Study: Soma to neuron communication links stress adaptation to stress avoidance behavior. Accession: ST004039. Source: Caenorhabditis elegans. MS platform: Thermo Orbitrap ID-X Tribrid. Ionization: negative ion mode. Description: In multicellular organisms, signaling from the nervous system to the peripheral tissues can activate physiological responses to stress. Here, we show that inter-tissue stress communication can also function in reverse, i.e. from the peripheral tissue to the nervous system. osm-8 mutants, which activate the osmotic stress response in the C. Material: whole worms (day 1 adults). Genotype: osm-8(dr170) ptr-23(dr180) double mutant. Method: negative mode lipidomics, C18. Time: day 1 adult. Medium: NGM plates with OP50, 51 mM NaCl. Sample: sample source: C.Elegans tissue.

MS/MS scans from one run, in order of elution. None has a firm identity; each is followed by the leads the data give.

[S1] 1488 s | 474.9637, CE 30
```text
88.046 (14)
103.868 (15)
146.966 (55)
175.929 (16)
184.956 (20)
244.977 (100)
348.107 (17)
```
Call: Likely inorganic or metal-containing ion. The spectrum may be mixed.

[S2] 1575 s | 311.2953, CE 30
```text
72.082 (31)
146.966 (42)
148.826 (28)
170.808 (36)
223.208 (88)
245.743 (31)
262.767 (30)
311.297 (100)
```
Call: Ion formula probably C20H39O2-. The spectrum may be mixed.

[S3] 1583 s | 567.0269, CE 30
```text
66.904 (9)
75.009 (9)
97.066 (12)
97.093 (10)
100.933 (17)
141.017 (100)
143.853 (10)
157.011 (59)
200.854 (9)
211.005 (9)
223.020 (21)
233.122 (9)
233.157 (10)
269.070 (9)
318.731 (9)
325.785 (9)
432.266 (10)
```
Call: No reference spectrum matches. No confident formula. The spectrum may be mixed.

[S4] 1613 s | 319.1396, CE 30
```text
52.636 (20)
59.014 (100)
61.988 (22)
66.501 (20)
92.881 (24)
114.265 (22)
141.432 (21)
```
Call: Ion formula probably C14H23O8-. Much of the strong signal is not assigned to this ion. The spectrum may be mixed.

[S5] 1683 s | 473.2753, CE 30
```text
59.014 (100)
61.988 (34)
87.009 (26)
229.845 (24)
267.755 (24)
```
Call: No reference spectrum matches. No confident formula. The spectrum may be mixed.

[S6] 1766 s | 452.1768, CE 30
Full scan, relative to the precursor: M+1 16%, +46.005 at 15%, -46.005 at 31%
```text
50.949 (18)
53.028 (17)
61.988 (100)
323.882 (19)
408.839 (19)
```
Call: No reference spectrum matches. Candidate ion formulas, none certain: C18H30NO12- (37% of fragment height).

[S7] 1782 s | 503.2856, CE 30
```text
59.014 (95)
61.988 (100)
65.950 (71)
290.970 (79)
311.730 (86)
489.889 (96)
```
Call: Ion formula probably C25H43O10-. Another ion of the same compound would help confirm this. Much of the strong signal is not assigned to this ion. The spectrum may be mixed.

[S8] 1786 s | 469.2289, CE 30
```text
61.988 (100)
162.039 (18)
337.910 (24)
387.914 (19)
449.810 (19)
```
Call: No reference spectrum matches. Candidate ion formulas, none certain: C24H38ClN2O3S- (36% of fragment height). The spectrum may be mixed.

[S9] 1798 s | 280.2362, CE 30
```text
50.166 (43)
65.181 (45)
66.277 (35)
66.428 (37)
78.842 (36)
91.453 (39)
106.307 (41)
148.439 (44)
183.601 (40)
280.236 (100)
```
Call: Ion formula probably C18H31O2-. The selected precursor is its M+1 isotope peak.
